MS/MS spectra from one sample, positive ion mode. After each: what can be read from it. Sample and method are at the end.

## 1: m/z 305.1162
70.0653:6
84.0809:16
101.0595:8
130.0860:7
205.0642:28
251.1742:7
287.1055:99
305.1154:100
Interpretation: Precursor loses H2O to 287.1055. Candidate ion formulas, none certain: C12H21N2O5S+, score 0.87. Top candidate: [M+H]+ of C12H20N2O5S. Assuming C12H21N2O5S+: fragments: 287.1055 C12H19N2O4S+, 205.0642 C7H13N2O3S+, 130.0860 C6H12NO2+, 101.0595 C5H9O2+, 84.0809 C5H10N+, 70.0653 C4H8N+. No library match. It comes off at 0.5 min.

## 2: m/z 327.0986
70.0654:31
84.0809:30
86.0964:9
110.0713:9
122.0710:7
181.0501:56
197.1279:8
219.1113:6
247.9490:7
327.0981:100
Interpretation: Low-mass fragments fit 122.0710 C6H8N3+, 110.0713 C5H8N3+, 86.0964 C5H12N+, 84.0809 C5H10N+, 70.0654 C4H8N+. Commonly read as 110.0713 (histidine immonium), 86.0964 (leucine or isoleucine immonium), 84.0809 (lysine or pipecolate immonium), though other structures fit. No formula scored well. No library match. It comes off at 0.6 min.

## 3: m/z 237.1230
72.0810:59 "C4H10N+"
119.0728:9
120.0812:48 "C8H10N+"
121.0649:9 "C8H9O+"
149.0595:45 "C9H9O2+ (loss of C3H8N2O)"
166.0860:52 "C9H12NO2+ (loss of C3H5NO)"
190.1224:64
191.1257:33
220.1333:100
237.1231:20 "C12H17N2O3+ precursor"
Interpretation: C12H17N2O3+; most likely C12H16N2O3 as [M+H]+. No structure assigned. Estimated probability 0.95. It comes off at 0.9 min.
Chance of each structure for C12H16N2O3 [M+H]+: Ala-phe, CC(N)C(=O)NC(Cc1ccccc1)C(=O)O 0.16; beta-Ala-Phe, NCCC(=O)NC(Cc1ccccc1)C(=O)O 0.10; 2-[[2-(methylamino)acetyl]amino]-3-phenylpropanoic acid, CNCC(=O)NC(Cc1ccccc1)C(=O)O (in silico) 0.03; none of these 0.71

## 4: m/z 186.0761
60.0448:7 "C2H6NO+"
72.0811:32 "C4H10N+"
86.0965:13 "C5H12N+ (loss of C3O4)"
126.0551:8 "C6H8NO2+ (loss of C2H4O2)"
126.0913:100
138.0546:50 "C7H8NO2+ (loss of CH4O2)"
144.0653:14 "C6H10NO3+ (loss of C2H2O)"
159.1135:24
168.1018:56
186.0757:13 "C8H12NO4+ precursor"
Interpretation: Tentative composition C8H12NO4+. Estimated probability 0.65. It comes off at 2.1 min.

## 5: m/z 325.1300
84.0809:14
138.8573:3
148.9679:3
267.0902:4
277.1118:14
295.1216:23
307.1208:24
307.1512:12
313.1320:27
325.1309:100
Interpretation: Precursor loses H2O to 307.1208. Low-mass fragments fit 84.0809 C5H10N+. Commonly read as 84.0809 (lysine or pipecolate immonium), though other structures fit. Candidate ion formulas, none certain: C15H22N2O4P+, score 0.28. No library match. It comes off at 2.4 min.

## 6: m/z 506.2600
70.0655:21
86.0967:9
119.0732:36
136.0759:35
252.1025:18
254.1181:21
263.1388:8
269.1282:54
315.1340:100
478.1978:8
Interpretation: Low-mass fragments fit 136.0759 C8H10NO+, 86.0967 C5H12N+, 70.0655 C4H8N+. Commonly read as 136.0759 (tyrosine immonium), 70.0655 (proline immonium), though other structures fit. No formula scored well. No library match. It comes off at 2.4 min.

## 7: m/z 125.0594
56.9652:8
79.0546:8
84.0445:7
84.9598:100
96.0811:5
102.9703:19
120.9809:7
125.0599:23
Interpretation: Ion formula C7H9O2+; adduct and structure open. Possibly formed in the source. Some main peaks are unassigned, so the spectrum may be mixed. It comes off at 2.5 min.

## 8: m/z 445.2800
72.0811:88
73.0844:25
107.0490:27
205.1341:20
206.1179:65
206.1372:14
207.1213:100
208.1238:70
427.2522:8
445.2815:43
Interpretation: Low-mass fragments fit 107.0490 C7H7O+, 72.0811 C4H10N+. Candidate ion formulas, none certain: C24H37N4O4+, score 0.47. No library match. It comes off at 2.8 min.

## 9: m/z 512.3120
70.0655:5 "C4H8N+"
107.0491:10 "C7H7O+"
112.1121:4 "C7H14N+"
142.1227:100 "C8H16NO+"
205.1341:10 "C12H17N2O+"
206.1176:56 "C12H16NO2+"
220.1338:6 "C13H18NO2+"
277.1917:7 "C16H25N2O2+"
364.2596:5 "C20H34N3O3+"
512.3119:32 "C29H42N3O5+ precursor"
Interpretation: Tentative composition C29H42N3O5+. Estimated probability 0.59. It comes off at 3.0 min.

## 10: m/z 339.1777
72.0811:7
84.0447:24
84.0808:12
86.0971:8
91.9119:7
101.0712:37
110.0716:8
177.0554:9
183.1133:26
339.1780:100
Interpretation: Low-mass fragments fit 110.0716 C5H8N3+, 101.0712 C4H9N2O+, 86.0971 C5H12N+, 84.0808 C5H10N+, 84.0447 C4H6NO+, 72.0811 C4H10N+. Commonly read as 110.0716 (histidine immonium), 86.0971 (leucine or isoleucine immonium), 84.0808 (lysine or pipecolate immonium), though other structures fit. Candidate ion formulas, none certain: C14H23N6O4+, score 0.22. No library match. It comes off at 3.0 min.

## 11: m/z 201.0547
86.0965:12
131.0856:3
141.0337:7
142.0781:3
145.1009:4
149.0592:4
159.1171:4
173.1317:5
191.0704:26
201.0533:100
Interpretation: Precursor loses C2H4O2 to 141.0337. No formula scored well. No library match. It comes off at 3.1 min.

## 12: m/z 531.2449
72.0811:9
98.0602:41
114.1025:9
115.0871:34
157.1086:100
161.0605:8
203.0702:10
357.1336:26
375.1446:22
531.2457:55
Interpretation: Low-mass fragments fit 157.1086 C6H13N4O+, 115.0871 C5H11N2O+, 114.1025 C5H12N3+, 98.0602 C5H8NO+, 72.0811 C4H10N+. No formula scored well. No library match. It comes off at 3.1 min.

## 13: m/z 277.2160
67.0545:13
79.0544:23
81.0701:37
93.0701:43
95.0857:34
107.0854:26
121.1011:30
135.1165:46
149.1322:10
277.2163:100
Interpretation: Low-mass fragments fit 149.1322 C11H17+, 135.1165 C10H15+, 121.1011 C9H13+, 107.0854 C8H11+, 95.0857 C7H11+, 93.0701 C7H9+, 81.0701 C6H9+, 79.0544 C6H7+, 67.0545 C5H7+. No formula scored well. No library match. It comes off at 3.5 min.

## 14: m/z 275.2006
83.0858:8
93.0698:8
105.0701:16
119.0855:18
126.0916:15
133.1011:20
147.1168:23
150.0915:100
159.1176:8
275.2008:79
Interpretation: Tentative composition C18H27O2+. It comes off at 3.6 min.

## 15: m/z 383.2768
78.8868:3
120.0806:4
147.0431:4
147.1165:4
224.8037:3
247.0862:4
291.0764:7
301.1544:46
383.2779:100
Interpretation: Low-mass fragments fit 147.1165 C11H15+, 120.0806 C8H10N+. No formula scored well. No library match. It comes off at 3.7 min.

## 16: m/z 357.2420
81.0701:77 "C6H9+"
93.0698:60 "C7H9+"
95.0855:68 "C7H11+"
105.0698:71 "C8H9+"
107.0855:77 "C8H11+"
119.0856:61 "C9H11+"
133.1012:63 "C10H13+"
145.1014:68 "C11H13+"
160.1204:63
214.1672:100
Interpretation: Ion formula C23H33O3+; adduct and structure open. Estimated probability 0.92. It comes off at 4.3 min.
Chance of each structure: 16-Dehydropregnenolone acetate, CC(=O)OC1CCC2(C)C(=CCC3C2CCC2(C)C(C(C)=O)=CCC32)C1 as [M+H]+ 0.25; CC(=O)OC1CCC2=CCC3C(CCC4(C)C(C(C)=O)=CCC34)C2(C)C1 as [M+H]+ 0.07; C=COC1=CCC2C3CC=C4CC(OC(C)=O)CCC4(C)C3CCC12C as [M+H]+ 0.06; 21-acetoxypregnenolone, CC(=O)OCC(=O)C1CCC2C3CC=C4CC(O)CCC4(C)C3CCC12C as [M+H-H2O]+ 0.05; none of these 0.57

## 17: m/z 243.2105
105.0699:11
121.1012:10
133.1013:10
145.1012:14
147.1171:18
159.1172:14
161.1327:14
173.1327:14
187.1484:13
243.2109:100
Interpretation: Precursor loses C4H8 to 187.1484. Candidate ion formulas, none certain: C18H27+, score 0.89. Assuming C18H27+: fragment formulas: 187.1484 C14H19+, 173.1327 C13H17+, 161.1327 C12H17+, 159.1172 C12H15+, 147.1171 C11H15+, 145.1012 C11H13+, 133.1013 C10H13+, 121.1012 C9H13+, 105.0699 C8H9+. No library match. It comes off at 4.3 min.

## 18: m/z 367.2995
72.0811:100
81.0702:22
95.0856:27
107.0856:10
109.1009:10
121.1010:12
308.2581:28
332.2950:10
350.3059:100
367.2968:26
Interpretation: Tentative composition C26H39O+. The call may need more than this one scan. It comes off at 4.9 min.

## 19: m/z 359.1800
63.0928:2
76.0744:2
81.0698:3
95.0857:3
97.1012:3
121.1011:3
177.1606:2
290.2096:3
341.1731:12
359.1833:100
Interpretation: Low-mass fragments fit 121.1011 C9H13+, 97.1012 C7H13+, 95.0857 C7H11+, 81.0698 C6H9+. No formula scored well. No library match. It comes off at 4.9 min.

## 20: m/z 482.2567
95.0851:7 "C7H11+"
109.1014:5 "C8H13+"
126.0223:34 "C2H8NO3S+"
151.0753:100 "C9H11O2+"
170.8121:5
177.0909:6 "C11H13O2+"
179.2162:5
191.1068:44 "C12H15O2+"
205.1221:9 "C13H17O2+"
332.1897:7 "C16H30NO4S+"
Interpretation: C25H40NO6S+; most likely C25H39NO6S as [M+H]+. No structure assigned. Class: Prenol lipids. Estimated probability 0.81. It comes off at 5.1 min.
Chance of each structure for C25H39NO6S [M+H]+: CC(=CCCC1(C)CCc2cc(O)c(C)c(C)c2O1)CCCC(C)C(=O)NCCS(=O)(=O)O (in silico) 0.22; none of these 0.78

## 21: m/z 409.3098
95.0855:99 "C7H11+"
107.0856:46 "C8H11+"
119.0852:68 "C9H11+"
135.1165:50 "C10H15+"
159.1167:74 "C12H15+"
185.1325:55 "C14H17+"
187.1131:52
289.9471:45
402.8764:45
409.3077:100 "C28H41O2+ precursor"
Interpretation: Tentative composition C28H41O2+. Estimated probability 0.74. It comes off at 5.2 min.

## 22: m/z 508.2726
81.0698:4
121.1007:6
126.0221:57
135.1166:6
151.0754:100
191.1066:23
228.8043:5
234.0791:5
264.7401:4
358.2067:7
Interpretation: Low-mass fragments fit 135.1166 C10H15+, 121.1007 C9H13+. No formula scored well. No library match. It comes off at 5.4 min.

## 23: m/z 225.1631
50.0600:6
52.0565:7
84.8800:6
169.1013:12 "C13H13+ (loss of C4H8)"
183.1166:32 "C14H15+ (loss of C3H6)"
222.8037:7
225.1636:100 "C17H21+ precursor"
Interpretation: Tentative composition C17H21+. Estimated probability 0.74. It comes off at 5.8 min.

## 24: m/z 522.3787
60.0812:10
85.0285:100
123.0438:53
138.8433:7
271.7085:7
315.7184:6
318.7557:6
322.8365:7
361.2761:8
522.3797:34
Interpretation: Low-mass fragments fit 85.0285 C4H5O2+, 60.0812 C3H10N+. Commonly read as 85.0285 (the acylcarnitine marker), though other structures fit. No formula scored well. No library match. It comes off at 5.8 min.

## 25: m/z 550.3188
95.0855:7 "C7H11+"
109.1008:8 "C8H13+"
121.1011:9 "C9H13+"
126.0219:66 "C2H8NO3S+"
151.0752:100 "C9H11O2+"
191.1068:38 "C12H15O2+"
205.1228:9 "C13H17O2+"
400.2495:8 "C24H34NO4+"
Interpretation: C30H48NO6S+; most likely C30H47NO6S as [M+H]+. No structure assigned. Estimated probability 0.86. It comes off at 6.1 min.

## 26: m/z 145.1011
62.9295:4
91.0542:3 "C7H7+ (loss of C4H6)"
103.9556:3
105.0699:14 "C8H9+ (loss of C3H4)"
117.0698:10 "C9H9+ (loss of C2H4)"
121.9662:20
129.0695:3 "C10H9+ (loss of CH4)"
130.0779:11 "C10H10+•"
143.0856:4
145.1012:100 "C11H13+ precursor"
Interpretation: Ion formula C11H13+; adduct and structure open. Estimated probability 1.00. It comes off at 7.1 min.

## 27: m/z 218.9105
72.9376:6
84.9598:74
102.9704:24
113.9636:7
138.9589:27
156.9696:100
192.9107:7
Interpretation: Reads as inorganic or metal-containing ion. Estimated probability 0.80. It comes off at 12.1 min.

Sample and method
Organism or sample type: Mus musculus
Instrument: Q Exactive
Study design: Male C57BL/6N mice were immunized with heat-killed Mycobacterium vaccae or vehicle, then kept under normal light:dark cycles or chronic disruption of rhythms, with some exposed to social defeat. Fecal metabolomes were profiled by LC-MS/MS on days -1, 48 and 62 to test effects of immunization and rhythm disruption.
Material: feces
Strain: C57BL/6N
Treatment: vehicle (borate-buffered saline)
Method: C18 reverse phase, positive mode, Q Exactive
Time: day -1
Latitude and longitude as deposited: 40.10 N, 107.25 W
Setting: normal light:dark cycle
Social defeat: SD
Data set: ONR Primary - Stool
Repository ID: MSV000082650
